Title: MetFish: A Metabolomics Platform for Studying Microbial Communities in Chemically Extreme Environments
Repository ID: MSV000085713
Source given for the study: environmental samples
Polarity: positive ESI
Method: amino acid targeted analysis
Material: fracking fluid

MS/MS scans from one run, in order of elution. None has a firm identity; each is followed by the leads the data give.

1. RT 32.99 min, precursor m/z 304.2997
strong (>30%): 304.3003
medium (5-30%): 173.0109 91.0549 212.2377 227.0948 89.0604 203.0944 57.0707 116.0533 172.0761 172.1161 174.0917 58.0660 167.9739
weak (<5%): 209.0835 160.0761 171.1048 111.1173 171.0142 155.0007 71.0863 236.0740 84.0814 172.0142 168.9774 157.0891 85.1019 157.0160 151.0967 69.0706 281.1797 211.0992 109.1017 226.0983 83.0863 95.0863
Best ion formula, uncertain: C21H38N+. This spectrum alone may not be enough to confirm it.

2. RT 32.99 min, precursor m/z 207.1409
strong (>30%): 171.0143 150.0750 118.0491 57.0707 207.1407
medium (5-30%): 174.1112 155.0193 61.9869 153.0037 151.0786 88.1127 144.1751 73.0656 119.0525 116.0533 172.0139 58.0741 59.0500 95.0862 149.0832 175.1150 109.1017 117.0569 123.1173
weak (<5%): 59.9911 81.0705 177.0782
By mass alone: 73.0656 C4H9O+, 59.0500 C3H7O+, 57.0707 C4H9+.

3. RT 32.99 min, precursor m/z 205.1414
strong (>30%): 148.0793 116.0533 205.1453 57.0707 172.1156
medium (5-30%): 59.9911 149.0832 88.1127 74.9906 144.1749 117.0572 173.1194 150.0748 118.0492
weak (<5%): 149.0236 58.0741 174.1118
By mass alone: 88.1127 C5H14N+.

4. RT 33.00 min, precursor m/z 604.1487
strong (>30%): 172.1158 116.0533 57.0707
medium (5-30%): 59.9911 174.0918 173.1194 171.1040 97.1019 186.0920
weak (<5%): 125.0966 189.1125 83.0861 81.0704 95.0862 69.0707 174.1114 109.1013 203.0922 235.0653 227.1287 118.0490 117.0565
Formula candidates: C28H30NO12S+ 0.67. Under C28H30NO12S+: peaks explained: 189.1125 C9H17O4+, 186.0920 C12H12NO+, 172.1158 C9H18NS+, 125.0966 C8H13O+, 116.0533 C5H10NS+, 97.1019 C7H13+, 95.0862 C7H11+, 83.0861 C6H11+, 81.0704 C6H9+, 69.0707 C5H9+, 59.9911 CH2NS+, 57.0707 C4H9+.

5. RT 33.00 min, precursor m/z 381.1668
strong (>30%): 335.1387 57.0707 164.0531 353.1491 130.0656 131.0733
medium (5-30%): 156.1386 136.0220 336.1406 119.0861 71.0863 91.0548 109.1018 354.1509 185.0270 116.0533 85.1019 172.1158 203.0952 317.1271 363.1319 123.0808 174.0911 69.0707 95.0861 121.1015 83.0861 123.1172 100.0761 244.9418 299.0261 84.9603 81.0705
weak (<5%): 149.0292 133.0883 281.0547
By mass alone: 130.0656 C9H8N+, 123.1172 C9H15+, 121.1015 C9H13+, 119.0861 C9H11+, 109.1018 C8H13+, 100.0761 C5H10NO+, 95.0861 C7H11+, 91.0548 C7H7+, 85.1019 C6H13+, 83.0861 C6H11+, 81.0705 C6H9+, 71.0863 C5H11+, 69.0707 C5H9+, 57.0707 C4H9+. Often a marker: 130.0656 (indole methylene); isomers are possible. Formula candidates: C19H29N2O2S2+ 0.42.

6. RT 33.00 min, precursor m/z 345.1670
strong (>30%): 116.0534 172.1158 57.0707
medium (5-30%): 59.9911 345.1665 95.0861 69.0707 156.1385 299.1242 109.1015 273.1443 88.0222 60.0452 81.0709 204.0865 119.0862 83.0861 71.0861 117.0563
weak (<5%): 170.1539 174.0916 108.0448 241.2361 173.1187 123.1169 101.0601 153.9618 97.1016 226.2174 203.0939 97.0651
By mass alone: 119.0862 C9H11+, 109.1015 C8H13+, 95.0861 C7H11+, 83.0861 C6H11+, 81.0709 C6H9+, 71.0861 C5H11+, 69.0707 C5H9+, 60.0452 C2H6NO+, 57.0707 C4H9+.

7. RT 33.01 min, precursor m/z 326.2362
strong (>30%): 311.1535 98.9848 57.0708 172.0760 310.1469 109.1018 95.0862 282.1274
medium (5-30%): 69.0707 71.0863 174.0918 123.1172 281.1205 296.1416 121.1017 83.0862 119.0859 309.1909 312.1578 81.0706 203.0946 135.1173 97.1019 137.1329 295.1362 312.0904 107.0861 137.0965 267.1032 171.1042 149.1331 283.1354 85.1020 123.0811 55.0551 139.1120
By mass alone: 149.1331 C11H17+, 137.1329 C10H17+, 135.1173 C10H15+, 123.1172 C9H15+, 123.0811 C8H11O+, 121.1017 C9H13+, 119.0859 C9H11+, 109.1018 C8H13+, 107.0861 C8H11+, 97.1019 C7H13+, 95.0862 C7H11+, 85.1020 C6H13+, 83.0862 C6H11+, 81.0706 C6H9+, 71.0863 C5H11+, 69.0707 C5H9+, 57.0708 C4H9+, 55.0551 C4H7+.

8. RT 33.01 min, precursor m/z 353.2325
strong (>30%): 123.0809 [C8H11O+] 335.1386 320.1228 97.0654 [C6H9O+] 57.0708 [C4H9+]
medium (5-30%): 164.0531 99.0447 [C5H7O2+] 95.0862 [C7H11+] 174.0916 109.1017 [C8H13+] 121.1016 [C9H13+] 115.0759 [C6H11O2+] 130.0655 172.1158 137.0964 [C9H13O+] 101.0603 [C5H9O2+] 69.0706 [C5H9+] 141.0912 [C8H13O2+] 156.1386 119.0859 [C9H11+] 116.0533 181.1227 [C11H17O2+] 336.1420 256.1609 123.1170 [C9H15+] 71.0864 [C5H11+] 131.0737 241.1365 83.0863 [C6H11+] 99.0810 [C6H11O+] 136.0220 157.0866 [C8H13O3+] 317.1268 159.1172 [C12H15+] 59.0501 [C3H7O+] 55.0551 [C4H7+]
Best ion formula, uncertain: C20H33O5+.
